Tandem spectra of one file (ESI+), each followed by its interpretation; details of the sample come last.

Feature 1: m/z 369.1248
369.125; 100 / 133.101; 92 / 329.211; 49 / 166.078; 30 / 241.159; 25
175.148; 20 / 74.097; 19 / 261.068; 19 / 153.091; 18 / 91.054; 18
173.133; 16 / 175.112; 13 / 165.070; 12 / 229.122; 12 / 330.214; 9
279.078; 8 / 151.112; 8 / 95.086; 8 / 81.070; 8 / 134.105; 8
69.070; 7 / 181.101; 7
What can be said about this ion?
Ion C21H22O4P+, likely [M+H]+ of C21H21O4P; structure open. Likely class: Organic phosphoric acids and derivatives. A better scan would help confirm this. Estimated probability 0.93. RT 9.7 min.
Candidates for C21H21O4P [M+H]+, with the chance of each: Tri-o-tolyl phosphate, Cc1ccccc1OP(=O)(Oc1ccccc1C)Oc1ccccc1C (0.19); Tris(4-methylphenyl) phosphate, Cc1ccc(OP(=O)(Oc2ccc(C)cc2)Oc2ccc(C)cc2)cc1 (0.14); Tri-m-Tolyl Phosphate, Cc1cccc(OP(=O)(Oc2cccc(C)c2)Oc2cccc(C)c2)c1 (0.10); Cc1ccc(OP(=O)(Oc2cccc(C)c2)Oc2cccc(C)c2)cc1 (0.03); not listed (0.54)

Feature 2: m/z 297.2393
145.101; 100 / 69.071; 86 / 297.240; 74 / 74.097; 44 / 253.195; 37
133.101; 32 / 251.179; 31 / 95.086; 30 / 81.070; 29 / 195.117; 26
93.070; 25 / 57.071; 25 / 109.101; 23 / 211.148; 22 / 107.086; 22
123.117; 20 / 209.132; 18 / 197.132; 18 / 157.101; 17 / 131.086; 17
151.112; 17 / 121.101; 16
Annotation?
Composition C16H34NaO3+; not identified further. This ion alone may not settle the call. RT 9.8 min.

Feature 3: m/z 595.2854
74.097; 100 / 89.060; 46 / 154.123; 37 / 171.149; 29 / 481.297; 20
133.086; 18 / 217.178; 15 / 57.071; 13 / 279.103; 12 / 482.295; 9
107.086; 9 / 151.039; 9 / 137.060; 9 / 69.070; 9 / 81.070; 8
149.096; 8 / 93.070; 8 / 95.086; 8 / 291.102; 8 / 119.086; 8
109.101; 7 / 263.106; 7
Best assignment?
Low-mass fragments fit 154.123 C9H16NO+, 151.039 C8H7O3+, 107.086 C8H11+, 89.060 C4H9O2+, 74.097 C4H12N+. Commonly read as 89.060 (polyethylene glycol unit), though other structures fit. Tentative formulas, best first: C29H43N2O11+ 0.22. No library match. RT 9.8 min.

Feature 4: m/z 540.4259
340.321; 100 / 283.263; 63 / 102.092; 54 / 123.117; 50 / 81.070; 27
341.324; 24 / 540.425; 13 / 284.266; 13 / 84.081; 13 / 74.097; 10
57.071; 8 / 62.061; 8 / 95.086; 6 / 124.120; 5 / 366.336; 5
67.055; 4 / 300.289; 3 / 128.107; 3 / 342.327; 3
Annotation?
Fragment formulas: 283.263 C18H35O2+, 123.117 C9H15+, 102.092 C5H12NO+, 84.081 C5H10N+, 81.070 C6H9+, 74.097 C4H12N+. Ion C31H58NO6+, likely [M+H]+ of C31H57NO6; structure open. Likely class: Fatty Acyls. Estimated probability 0.93. RT 9.8 min.
Candidates for C31H57NO6 [M+H]+, with the chance of each: CCCCCCCCCCCCCCCC(=O)OCCN1C(C)(C)CC(OC(=O)CCC(=O)O)CC1(C)C (in silico) (0.23); not listed (0.77)

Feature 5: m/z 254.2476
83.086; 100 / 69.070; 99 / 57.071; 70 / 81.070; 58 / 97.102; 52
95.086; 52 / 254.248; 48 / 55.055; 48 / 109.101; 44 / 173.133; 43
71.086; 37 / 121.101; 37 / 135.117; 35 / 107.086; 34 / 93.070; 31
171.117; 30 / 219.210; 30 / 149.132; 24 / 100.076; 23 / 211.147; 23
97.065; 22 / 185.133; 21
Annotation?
Mass differences fit H2O + NH3 to 219.210. Fragment formulas: 97.102 C7H13+, 95.086 C7H11+, 83.086 C6H11+, 81.070 C6H9+, 69.070 C5H9+, 57.071 C4H9+. Ion C16H32NO+, likely [M+H]+ of C16H31NO; structure open. Likely class: Fatty Acyls. Estimated probability 0.71. RT 9.8 min.

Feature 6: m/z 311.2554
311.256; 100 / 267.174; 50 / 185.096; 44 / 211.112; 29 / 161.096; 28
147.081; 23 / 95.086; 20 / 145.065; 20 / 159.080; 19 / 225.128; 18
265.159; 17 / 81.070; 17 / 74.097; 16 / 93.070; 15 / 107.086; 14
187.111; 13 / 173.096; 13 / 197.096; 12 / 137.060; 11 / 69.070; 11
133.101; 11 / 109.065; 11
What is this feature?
Composition C17H36NaO3+; not identified further. This ion alone may not settle the call. RT 9.8 min.

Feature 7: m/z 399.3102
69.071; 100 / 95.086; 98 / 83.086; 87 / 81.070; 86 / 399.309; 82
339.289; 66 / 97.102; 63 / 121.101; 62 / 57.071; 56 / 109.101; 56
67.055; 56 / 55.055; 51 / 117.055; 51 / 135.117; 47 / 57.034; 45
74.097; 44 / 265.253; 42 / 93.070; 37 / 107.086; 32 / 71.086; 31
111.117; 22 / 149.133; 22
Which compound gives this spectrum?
Mass differences fit C2H4O2 to 339.289. Low-mass fragments fit 97.102 C7H13+, 95.086 C7H11+, 83.086 C6H11+, 81.070 C6H9+, 69.071 C5H9+. Formula: undetermined. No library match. RT 9.8 min.

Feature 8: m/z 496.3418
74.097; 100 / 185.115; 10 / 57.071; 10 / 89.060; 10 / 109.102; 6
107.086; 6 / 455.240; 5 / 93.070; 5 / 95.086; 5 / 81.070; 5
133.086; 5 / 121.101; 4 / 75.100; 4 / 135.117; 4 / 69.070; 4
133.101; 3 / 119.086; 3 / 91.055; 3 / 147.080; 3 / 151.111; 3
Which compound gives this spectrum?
Tentative composition C31H46NO4+. This ion alone may not settle the call. Estimated probability 0.77. RT 9.8 min.

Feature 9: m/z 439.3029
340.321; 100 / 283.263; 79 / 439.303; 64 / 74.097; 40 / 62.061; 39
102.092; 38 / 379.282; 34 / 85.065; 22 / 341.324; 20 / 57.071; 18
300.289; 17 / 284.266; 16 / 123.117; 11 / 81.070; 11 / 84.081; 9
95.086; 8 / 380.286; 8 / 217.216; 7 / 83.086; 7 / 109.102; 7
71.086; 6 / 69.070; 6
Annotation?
Tentative composition C23H44NaO6+. A better scan would help confirm this. RT 9.8 min.

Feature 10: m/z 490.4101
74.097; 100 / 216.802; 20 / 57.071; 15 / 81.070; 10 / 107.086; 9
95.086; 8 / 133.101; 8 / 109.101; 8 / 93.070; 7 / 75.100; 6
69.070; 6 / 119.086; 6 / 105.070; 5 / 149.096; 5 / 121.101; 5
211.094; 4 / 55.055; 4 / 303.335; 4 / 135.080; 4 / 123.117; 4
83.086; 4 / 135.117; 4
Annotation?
Tentative formulas, best first: C27H56NO6+ 0.64. Under C27H56NO6+: fragments: 107.086 C8H11+, 81.070 C6H9+, 57.071 C4H9+. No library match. RT 9.8 min.

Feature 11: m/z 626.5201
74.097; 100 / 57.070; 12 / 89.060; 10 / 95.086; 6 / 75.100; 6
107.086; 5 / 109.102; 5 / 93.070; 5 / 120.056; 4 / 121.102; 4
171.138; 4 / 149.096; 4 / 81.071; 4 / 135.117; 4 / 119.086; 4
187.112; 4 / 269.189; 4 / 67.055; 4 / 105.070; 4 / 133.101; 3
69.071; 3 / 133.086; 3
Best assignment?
Low-mass fragments fit 95.086 C7H11+, 89.060 C4H9O2+, 74.097 C4H12N+, 57.070 C4H9+. Formula: undetermined. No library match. RT 9.8 min.

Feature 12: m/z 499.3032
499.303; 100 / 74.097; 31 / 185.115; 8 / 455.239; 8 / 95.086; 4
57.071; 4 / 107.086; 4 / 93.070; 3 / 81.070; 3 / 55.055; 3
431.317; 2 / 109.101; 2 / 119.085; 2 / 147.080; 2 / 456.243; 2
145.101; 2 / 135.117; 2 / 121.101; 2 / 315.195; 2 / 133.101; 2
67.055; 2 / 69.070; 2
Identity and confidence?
Low-mass fragments fit 107.086 C8H11+, 95.086 C7H11+, 93.070 C7H9+, 81.070 C6H9+, 74.097 C4H12N+. Formula: undetermined. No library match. RT 9.8 min.

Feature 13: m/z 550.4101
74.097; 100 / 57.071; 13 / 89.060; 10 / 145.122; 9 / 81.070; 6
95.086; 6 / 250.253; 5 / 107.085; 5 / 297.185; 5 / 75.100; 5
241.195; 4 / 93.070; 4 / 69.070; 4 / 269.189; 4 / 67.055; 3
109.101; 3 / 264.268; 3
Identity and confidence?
Fragments: 145.122 C8H17O2+, 57.071 C4H9+. Tentative composition C32H56NO6+. Estimated probability 0.72. RT 9.8 min.

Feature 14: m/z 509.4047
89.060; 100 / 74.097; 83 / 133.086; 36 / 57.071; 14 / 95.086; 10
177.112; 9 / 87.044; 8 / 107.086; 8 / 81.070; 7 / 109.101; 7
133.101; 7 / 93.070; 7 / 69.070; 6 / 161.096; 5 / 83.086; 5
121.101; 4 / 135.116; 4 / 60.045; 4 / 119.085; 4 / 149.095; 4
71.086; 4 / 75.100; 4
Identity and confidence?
Assigned ions: 95.086 C7H11+, 87.044 C4H7O2+, 57.071 C4H9+. Tentative composition C27H57O8+. Estimated probability 0.58. RT 9.8 min.

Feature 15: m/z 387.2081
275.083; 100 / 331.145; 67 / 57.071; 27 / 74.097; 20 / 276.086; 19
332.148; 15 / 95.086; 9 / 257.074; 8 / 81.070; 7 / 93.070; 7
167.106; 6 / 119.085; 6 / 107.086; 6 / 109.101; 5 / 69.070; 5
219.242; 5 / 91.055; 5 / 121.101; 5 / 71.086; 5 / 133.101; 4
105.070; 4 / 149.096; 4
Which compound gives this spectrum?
Mass differences fit C4H8 to 331.145. Low-mass fragments fit 107.086 C8H11+, 95.086 C7H11+, 93.070 C7H9+, 81.070 C6H9+, 74.097 C4H12N+. Formula: undetermined. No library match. RT 9.8 min.

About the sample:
Source given for the study: environmental samples
MS platform: Q Exactive HF
Preparation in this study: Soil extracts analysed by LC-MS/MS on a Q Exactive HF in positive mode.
Setting: forest
Material: forest soil
Method: positive mode LC-MS/MS, Q Exactive HF
Title: Tuebingen Forest Soil Meta-Metabolome
Repository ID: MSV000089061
